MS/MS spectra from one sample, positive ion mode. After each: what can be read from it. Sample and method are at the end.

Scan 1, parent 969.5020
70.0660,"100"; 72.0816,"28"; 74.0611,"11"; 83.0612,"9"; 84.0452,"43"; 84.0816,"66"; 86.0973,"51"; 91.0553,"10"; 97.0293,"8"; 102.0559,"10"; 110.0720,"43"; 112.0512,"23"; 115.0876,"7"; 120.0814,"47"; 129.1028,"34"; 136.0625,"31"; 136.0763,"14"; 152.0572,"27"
Low-mass fragments fit 136.0763 C8H10NO+, 136.0625 C5H6N5+, 120.0814 C8H10N+, 115.0876 C5H11N2O+, 112.0512 C4H6N3O+, 110.0720 C5H8N3+, 102.0559 C4H8NO2+, 97.0293 C5H5O2+, 91.0553 C7H7+, 86.0973 C5H12N+, 84.0816 C5H10N+, 84.0452 C4H6NO+, 83.0612 C4H7N2+, 74.0611 C3H8NO+, 72.0816 C4H10N+, 70.0660 C4H8N+. Eluted at 2.5 min.

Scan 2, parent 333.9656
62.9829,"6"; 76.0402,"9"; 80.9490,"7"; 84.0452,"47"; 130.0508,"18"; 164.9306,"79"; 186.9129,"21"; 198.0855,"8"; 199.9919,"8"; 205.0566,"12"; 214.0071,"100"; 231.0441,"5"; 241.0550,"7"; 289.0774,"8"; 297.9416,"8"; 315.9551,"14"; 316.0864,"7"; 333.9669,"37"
Low-mass fragments fit 130.0508 C5H8NO3+, 84.0452 C4H6NO+, 76.0402 C2H6NO2+. Eluted at 0.3 min.

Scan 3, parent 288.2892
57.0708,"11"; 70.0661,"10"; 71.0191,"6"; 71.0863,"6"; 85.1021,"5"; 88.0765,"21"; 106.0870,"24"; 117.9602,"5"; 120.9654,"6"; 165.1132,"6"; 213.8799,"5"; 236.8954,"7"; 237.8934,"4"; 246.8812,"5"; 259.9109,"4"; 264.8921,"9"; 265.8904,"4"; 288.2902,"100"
The ion is C17H38NO2+. Eluted at 5.8 min.

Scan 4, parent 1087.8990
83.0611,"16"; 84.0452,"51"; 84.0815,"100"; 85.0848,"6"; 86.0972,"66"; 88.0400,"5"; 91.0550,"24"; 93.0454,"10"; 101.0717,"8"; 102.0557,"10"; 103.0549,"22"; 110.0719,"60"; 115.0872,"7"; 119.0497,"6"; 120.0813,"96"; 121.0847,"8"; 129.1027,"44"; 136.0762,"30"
Low-mass fragments fit 120.0813 C8H10N+, 115.0872 C5H11N2O+, 110.0719 C5H8N3+, 103.0549 C8H7+, 102.0557 C4H8NO2+, 101.0717 C4H9N2O+, 93.0454 C5H5N2+, 91.0550 C7H7+, 88.0400 C3H6NO2+, 86.0972 C5H12N+, 84.0815 C5H10N+, 84.0452 C4H6NO+, 83.0611 C4H7N2+. Eluted at 2.5 min.

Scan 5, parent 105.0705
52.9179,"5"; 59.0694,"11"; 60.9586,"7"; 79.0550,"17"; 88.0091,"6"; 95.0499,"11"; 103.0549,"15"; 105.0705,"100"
The ion is C8H9+. Eluted at 2.4 min.

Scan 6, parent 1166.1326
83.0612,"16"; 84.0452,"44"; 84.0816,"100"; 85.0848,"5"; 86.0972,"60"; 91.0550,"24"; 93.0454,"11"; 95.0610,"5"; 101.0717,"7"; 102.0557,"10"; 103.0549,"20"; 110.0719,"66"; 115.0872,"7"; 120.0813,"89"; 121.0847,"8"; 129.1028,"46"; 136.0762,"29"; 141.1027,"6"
Low-mass fragments fit 120.0813 C8H10N+, 115.0872 C5H11N2O+, 110.0719 C5H8N3+, 103.0549 C8H7+, 102.0557 C4H8NO2+, 101.0717 C4H9N2O+, 95.0610 C5H7N2+, 93.0454 C5H5N2+, 91.0550 C7H7+, 86.0972 C5H12N+, 84.0816 C5H10N+, 84.0452 C4H6NO+, 83.0612 C4H7N2+. Eluted at 2.5 min.

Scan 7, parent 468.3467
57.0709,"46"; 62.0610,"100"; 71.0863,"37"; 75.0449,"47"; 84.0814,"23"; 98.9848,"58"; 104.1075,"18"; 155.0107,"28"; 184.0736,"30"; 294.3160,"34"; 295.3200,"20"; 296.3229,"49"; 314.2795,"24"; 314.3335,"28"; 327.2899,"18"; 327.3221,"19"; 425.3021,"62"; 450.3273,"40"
Low-mass fragments fit 104.1075 C5H14NO+, 84.0814 C5H10N+, 75.0449 C3H7O2+, 71.0863 C5H11+, 62.0610 C2H8NO+, 57.0709 C4H9+. Eluted at 3.1 min.

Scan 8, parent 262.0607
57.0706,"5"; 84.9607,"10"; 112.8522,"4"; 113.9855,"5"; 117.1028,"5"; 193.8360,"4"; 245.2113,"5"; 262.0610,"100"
The ion is C12H14ClNNaO2+. This ion alone may not settle the call. Eluted at 0.9 min.

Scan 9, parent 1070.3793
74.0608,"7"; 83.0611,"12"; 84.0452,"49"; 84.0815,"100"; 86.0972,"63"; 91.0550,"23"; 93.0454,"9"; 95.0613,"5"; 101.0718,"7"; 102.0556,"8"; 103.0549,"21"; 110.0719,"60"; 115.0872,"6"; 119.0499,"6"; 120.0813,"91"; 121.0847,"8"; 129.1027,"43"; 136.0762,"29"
Low-mass fragments fit 120.0813 C8H10N+, 115.0872 C5H11N2O+, 110.0719 C5H8N3+, 103.0549 C8H7+, 102.0556 C4H8NO2+, 101.0718 C4H9N2O+, 93.0454 C5H5N2+, 91.0550 C7H7+, 86.0972 C5H12N+, 84.0815 C5H10N+, 84.0452 C4H6NO+, 83.0611 C4H7N2+, 74.0608 C3H8NO+. Eluted at 2.5 min.

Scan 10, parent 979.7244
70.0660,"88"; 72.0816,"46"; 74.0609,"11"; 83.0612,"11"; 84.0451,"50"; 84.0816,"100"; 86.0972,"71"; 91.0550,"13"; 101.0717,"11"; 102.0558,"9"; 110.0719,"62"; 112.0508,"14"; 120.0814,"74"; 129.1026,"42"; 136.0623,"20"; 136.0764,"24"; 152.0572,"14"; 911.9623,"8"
Low-mass fragments fit 136.0764 C8H10NO+, 120.0814 C8H10N+, 112.0508 C4H6N3O+, 110.0719 C5H8N3+, 102.0558 C4H8NO2+, 101.0717 C4H9N2O+, 91.0550 C7H7+, 86.0972 C5H12N+, 84.0816 C5H10N+, 84.0451 C4H6NO+, 83.0612 C4H7N2+, 74.0609 C3H8NO+, 72.0816 C4H10N+, 70.0660 C4H8N+. Eluted at 2.5 min.

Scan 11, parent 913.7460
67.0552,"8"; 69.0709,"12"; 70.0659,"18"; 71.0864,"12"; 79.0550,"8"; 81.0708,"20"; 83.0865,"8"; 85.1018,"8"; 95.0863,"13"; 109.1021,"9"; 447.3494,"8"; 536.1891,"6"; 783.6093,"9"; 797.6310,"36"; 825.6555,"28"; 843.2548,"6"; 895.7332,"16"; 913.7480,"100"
Low-mass fragments fit 109.1021 C8H13+, 95.0863 C7H11+, 85.1018 C6H13+, 83.0865 C6H11+, 81.0708 C6H9+, 79.0550 C6H7+, 71.0864 C5H11+, 70.0659 C4H8N+, 69.0709 C5H9+, 67.0552 C5H7+. Eluted at 5.2 min.

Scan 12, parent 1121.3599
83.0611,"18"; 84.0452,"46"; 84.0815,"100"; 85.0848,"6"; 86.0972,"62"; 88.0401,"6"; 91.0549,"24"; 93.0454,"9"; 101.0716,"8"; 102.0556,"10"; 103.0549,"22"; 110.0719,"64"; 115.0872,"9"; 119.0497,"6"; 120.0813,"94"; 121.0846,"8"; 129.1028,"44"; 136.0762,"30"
Low-mass fragments fit 120.0813 C8H10N+, 115.0872 C5H11N2O+, 110.0719 C5H8N3+, 103.0549 C8H7+, 102.0556 C4H8NO2+, 101.0716 C4H9N2O+, 93.0454 C5H5N2+, 91.0549 C7H7+, 88.0401 C3H6NO2+, 86.0972 C5H12N+, 84.0815 C5H10N+, 84.0452 C4H6NO+, 83.0611 C4H7N2+. Eluted at 2.5 min.

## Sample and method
Acquired on: Q Exactive Plus
Preparation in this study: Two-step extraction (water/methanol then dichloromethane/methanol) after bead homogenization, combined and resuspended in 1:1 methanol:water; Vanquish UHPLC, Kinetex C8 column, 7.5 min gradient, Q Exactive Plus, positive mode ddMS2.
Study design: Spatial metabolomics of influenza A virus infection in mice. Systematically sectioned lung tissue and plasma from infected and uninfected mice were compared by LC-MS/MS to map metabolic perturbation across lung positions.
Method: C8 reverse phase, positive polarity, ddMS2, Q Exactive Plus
Run type: pooled QC
Study: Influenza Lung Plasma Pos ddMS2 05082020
